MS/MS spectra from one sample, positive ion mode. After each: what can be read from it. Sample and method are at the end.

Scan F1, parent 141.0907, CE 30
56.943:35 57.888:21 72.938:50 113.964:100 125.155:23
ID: C8H13O2+; most likely C8H12O2 as [M+H]+. No structure assigned. Much of the strong signal is not assigned to this ion. Observed at 382 s.

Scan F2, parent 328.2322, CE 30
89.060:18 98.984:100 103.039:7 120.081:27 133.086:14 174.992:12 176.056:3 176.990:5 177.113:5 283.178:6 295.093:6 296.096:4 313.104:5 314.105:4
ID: Ion formula probably C14H34NO7+. Much of the strong signal is not assigned to this ion. The spectrum may be mixed. Observed at 378 s.

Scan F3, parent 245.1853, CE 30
69.071:4 86.097:100[C5H12N+] 110.061:10[C6H8NO+] 132.102:4
ID: [M+H]+ of C12H24N2O3; a weak lead is H-Leu-Ile-OH, CCC(C)C(NC(=O)C(N)CC(C)C)C(=O)O or something close to it. Observed at 377 s.
Possible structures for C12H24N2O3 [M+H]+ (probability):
  Isoleucylisoleucine, CCC(C)C(N)C(=O)NC(C(=O)O)C(C)CC 6%
  Leucylleucine, CC(C)CC(N)C(=O)NC(CC(C)C)C(=O)O 5%
  H-Leu-Ile-OH, CCC(C)C(NC(=O)C(N)CC(C)C)C(=O)O 5%
  H-Ile-Leu-OH, CCC(C)C(N)C(=O)NC(CC(C)C)C(=O)O 4%
  none of these 80%

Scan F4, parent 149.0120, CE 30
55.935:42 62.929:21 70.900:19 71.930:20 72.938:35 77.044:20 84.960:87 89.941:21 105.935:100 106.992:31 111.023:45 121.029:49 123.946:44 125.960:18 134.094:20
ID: Reads as inorganic or metal-containing ion. Observed at 378 s.

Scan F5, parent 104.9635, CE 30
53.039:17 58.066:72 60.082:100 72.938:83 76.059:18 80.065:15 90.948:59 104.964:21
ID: Probably not a sample metabolite as such: iron adduct ion, FeCH5O2+. Observed at 378 s.

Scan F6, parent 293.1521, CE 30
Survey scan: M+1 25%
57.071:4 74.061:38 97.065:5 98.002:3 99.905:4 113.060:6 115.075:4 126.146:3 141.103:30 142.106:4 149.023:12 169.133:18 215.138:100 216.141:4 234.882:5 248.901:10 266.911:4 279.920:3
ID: Fragments with one fitting formula: 141.103 C7H13N2O+, 113.060 C6H9O2+, 74.061 C3H8NO+. Observed at 381 s.

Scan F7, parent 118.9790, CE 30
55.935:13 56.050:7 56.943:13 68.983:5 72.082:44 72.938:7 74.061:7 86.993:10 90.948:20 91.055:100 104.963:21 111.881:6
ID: Reads as inorganic or metal-containing ion. A better scan would help confirm this. Observed at 378 s.

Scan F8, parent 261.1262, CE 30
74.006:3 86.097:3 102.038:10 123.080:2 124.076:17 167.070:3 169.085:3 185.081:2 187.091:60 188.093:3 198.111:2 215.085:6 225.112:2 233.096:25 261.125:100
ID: Mass differences fit C2H4 to 233.096, C2H6O to 215.085. Ranked ion formulas (unconfirmed): C11H21N2O3S+ (73% of fragment height). If right, neutral C11H20N2O3S, [M+H]+. Assuming C11H21N2O3S+: main product ions: 233.096 C9H17N2O3S+, 215.085 C9H15N2O2S+, 187.091 C8H15N2OS+, 167.070 C9H11O3+, 124.076 C7H10NO+, 102.038 C4H8NS+, 86.097 C5H12N+, 74.006 C2H4NS+. Observed at 381 s.

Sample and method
Sample origin: Homo sapiens
Acquired on: Agilent 6545 QTOF
Preparation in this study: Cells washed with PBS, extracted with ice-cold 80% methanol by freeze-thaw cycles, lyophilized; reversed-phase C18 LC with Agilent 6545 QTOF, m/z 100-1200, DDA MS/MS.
Sample: material: breast cancer cells; extract: 80% methanol; strain: MDA-MB-231; genotype: control (empty vector); chromatography: Reversed phase; Agilent InfityLab Poroshell 120 SB-C18 (100 x 2.1mm, 2.7um)
Study: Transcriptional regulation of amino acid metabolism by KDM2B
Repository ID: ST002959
